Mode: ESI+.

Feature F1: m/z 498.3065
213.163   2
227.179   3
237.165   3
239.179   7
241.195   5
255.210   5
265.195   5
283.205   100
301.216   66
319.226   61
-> Fragments: 319.226 C20H31O3+, 301.216 C20H29O2+. Ion C26H44NO8+, likely [M+NH4]+ of C26H40O8; structure open. (p = 0.97). RT 5.8 min.

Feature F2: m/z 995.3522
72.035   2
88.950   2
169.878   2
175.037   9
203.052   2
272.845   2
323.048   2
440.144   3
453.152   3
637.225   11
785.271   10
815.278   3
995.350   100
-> Ion C48H60NaO21+, likely [M+Na]+ of C48H60O21; structure open. (p = 0.89). RT 5.3 min.

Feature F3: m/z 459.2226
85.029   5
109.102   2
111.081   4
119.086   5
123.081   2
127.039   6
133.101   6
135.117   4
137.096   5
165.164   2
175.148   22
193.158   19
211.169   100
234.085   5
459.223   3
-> Tentatively CC1=CC(=O)CC(C)(C)C1CCC(C)OC1OC(COC(=O)CC(=O)O)C(O)C(O)C1O or a related isomer (C22H34O10, [M+H]+). (p = 0.66). RT 5.3 min.
Chance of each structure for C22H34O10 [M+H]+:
  66% CC1=CC(=O)CC(C)(C)C1CCC(C)OC1OC(COC(=O)CC(=O)O)C(O)C(O)C1O
  34% something else

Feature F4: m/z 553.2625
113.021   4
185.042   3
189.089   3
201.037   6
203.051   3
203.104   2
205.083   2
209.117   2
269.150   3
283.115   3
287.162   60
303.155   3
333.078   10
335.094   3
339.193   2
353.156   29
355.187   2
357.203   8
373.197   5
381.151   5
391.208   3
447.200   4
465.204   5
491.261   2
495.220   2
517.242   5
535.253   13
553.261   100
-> Best ion formula, uncertain: C26H42NaO11+. (p = 0.72). RT 5.4 min.

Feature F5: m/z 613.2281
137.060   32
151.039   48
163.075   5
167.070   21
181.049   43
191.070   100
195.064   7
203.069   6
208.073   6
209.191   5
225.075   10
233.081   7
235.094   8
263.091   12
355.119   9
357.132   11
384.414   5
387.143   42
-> Ion C32H37O12+, likely [M+H]+ of C32H36O12; structure open. Likely class: Furanoid lignans. (p = 0.88). RT 5.3 min.

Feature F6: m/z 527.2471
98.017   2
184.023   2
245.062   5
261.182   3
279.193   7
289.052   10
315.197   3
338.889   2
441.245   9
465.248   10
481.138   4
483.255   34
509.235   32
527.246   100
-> Ion C24H40NaO11+, likely [M+Na]+ of C24H40O11; structure open. (p = 0.73). RT 5.4 min.

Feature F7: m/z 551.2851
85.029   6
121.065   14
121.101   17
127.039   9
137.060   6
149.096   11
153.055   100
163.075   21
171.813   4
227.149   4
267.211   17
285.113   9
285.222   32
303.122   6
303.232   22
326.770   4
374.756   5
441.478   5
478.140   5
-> Peaks explained: 303.232 C20H31O2+, 285.222 C20H29O+, 163.075 C10H11O2+, 153.055 C8H9O3+. Best ion formula, uncertain: C29H43O10+. (p = 0.81). RT 5.2 min.

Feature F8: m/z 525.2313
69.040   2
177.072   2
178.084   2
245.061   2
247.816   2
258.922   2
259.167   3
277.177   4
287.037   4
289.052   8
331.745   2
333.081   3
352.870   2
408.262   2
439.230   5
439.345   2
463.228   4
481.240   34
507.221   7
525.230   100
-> Fragment formulas: 507.221 C24H36NaO10+, 481.240 C23H38NaO9+, 289.052 C9H14NaO9+. Ion C24H38NaO11+, likely [M+Na]+ of C24H38O11; structure open. (p = 0.90). RT 5.4 min.

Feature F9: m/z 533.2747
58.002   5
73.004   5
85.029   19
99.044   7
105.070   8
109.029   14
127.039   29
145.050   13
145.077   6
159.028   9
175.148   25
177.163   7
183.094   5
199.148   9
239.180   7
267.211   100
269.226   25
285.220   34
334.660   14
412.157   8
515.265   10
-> Fragments: 269.226 C20H29+, 267.211 C20H27+, 175.148 C13H19+, 127.039 C6H7O3+, 109.029 C6H5O2+, 85.029 C4H5O2+. Best ion formula, uncertain: C29H41O9+. (p = 0.88). RT 5.7 min.

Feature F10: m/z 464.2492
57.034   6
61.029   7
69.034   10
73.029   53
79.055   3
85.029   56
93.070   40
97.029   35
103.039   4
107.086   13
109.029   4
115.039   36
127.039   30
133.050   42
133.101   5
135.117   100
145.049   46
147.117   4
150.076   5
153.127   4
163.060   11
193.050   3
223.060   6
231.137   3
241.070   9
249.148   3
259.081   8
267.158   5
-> Tentatively CC1(C)C2C=C(COC3OC(COC4OCC(O)(CO)C4O)C(O)C(O)C3O)CC1C2 or a related isomer (C21H34O10, [M+NH4]+). (p = 0.51). RT 5.2 min.
Chance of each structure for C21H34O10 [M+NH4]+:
  7% CC1(C)C2CC=C(COC3OC(COC4OCC(O)(CO)C4O)C(O)C(O)C3O)C1C2
  6% CC1(C)C2CC=C(COC3OC(COC4OC(CO)C(O)C4O)C(O)C(O)C3O)C1C2
  6% CC1(C)C2C=C(COC3OC(COC4OCC(O)(CO)C4O)C(O)C(O)C3O)CC1C2
  5% CC1(C)C2CC=C(COC3OC(COC4OCC(O)C(O)C4O)C(O)C(O)C3O)C1C2
  76% something else

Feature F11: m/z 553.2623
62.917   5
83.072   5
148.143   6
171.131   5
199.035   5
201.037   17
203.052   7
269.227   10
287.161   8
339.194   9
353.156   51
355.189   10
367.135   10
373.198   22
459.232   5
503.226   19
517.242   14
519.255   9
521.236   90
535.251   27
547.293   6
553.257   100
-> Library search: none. Candidate ion formulas, none certain: C26H42NaO11+, score 0.76. The first would be C26H42O11 as [M+Na]+. Precursor loses H2O to 535.251, CH4O to 521.236, 2 H2O to 517.242, C6H12O6 to 373.198. RT 5.4 min.

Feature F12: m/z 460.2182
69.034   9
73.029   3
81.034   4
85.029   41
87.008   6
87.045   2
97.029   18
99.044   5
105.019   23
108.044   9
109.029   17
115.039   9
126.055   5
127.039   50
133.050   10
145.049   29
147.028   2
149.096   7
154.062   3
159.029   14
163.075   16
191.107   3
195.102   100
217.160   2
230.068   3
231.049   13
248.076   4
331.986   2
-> Ion C21H34NO10+, likely [M+NH4]+ of C21H30O10; structure open. (p = 0.87). RT 5.4 min.

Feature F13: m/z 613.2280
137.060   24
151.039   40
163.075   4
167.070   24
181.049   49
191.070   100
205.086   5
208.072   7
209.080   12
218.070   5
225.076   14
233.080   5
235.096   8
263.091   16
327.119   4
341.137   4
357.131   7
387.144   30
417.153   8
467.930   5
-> Ion C32H37O12+, likely [M+H]+ of C32H36O12; structure open. (p = 0.88). RT 5.3 min.

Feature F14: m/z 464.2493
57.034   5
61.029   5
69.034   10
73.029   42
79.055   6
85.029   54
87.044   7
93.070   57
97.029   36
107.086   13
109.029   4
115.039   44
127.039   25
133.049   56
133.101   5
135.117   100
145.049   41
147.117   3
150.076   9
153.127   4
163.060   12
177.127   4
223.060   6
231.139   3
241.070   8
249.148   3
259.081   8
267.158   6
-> Tentatively CC1(C)C2C=C(COC3OC(COC4OCC(O)(CO)C4O)C(O)C(O)C3O)CC1C2 or a related isomer (C21H34O10, [M+NH4]+). Likely class: Prenol lipids. (p = 0.51). RT 5.3 min.
Chance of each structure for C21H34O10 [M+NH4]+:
  7% CC1(C)C2CC=C(COC3OC(COC4OCC(O)(CO)C4O)C(O)C(O)C3O)C1C2
  6% CC1(C)C2CC=C(COC3OC(COC4OC(CO)C(O)C4O)C(O)C(O)C3O)C1C2
  6% CC1(C)C2C=C(COC3OC(COC4OCC(O)(CO)C4O)C(O)C(O)C3O)CC1C2
  5% CC1(C)C2CC=C(COC3OC(COC4OCC(O)C(O)C4O)C(O)C(O)C3O)C1C2
  76% something else

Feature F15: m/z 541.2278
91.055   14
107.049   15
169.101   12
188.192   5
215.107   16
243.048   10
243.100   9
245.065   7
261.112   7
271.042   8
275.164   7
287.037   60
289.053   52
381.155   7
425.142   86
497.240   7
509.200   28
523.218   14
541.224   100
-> Ion C24H38NaO12+, likely [M+Na]+ of C24H38O12; structure open. A better scan would help confirm this. (p = 0.73). RT 5.3 min.

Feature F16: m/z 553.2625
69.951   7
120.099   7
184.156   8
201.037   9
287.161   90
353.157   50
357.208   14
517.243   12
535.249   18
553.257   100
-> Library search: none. Candidate ion formulas, none certain: C27H38N4NaO7+, score 0.08. RT 5.4 min.

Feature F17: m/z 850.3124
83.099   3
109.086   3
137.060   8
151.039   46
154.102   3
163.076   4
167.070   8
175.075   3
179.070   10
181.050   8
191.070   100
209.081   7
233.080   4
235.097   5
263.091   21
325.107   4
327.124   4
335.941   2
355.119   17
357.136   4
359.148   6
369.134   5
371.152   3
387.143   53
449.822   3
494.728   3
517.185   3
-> Ion C40H52NO19+, likely [M+NH4]+ of C40H48O19; structure open. A better scan would help confirm this. (p = 0.87). RT 5.3 min.

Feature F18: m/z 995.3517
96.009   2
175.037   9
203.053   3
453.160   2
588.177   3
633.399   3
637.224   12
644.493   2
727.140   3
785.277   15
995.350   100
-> Ion C48H60NaO21+, likely [M+Na]+ of C48H60O21; structure open. A better scan would help confirm this. (p = 0.85). RT 5.3 min.

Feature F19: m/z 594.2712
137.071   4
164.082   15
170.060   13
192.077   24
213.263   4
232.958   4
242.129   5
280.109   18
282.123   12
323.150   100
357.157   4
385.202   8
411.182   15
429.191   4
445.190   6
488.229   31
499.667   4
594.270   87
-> Ion C34H36N5O5+, likely [M+H]+ of C34H35N5O5; structure open. (p = 0.78). RT 5.4 min.

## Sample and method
Organism: Helianthus tuberosus
Mass spectrometer: Orbitrap Fusion
Study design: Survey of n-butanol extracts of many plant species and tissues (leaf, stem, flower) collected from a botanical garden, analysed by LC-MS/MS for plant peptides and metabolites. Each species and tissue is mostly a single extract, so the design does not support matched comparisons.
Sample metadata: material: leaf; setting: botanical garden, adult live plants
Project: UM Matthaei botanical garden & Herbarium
Tags: Plant peptides
Accession: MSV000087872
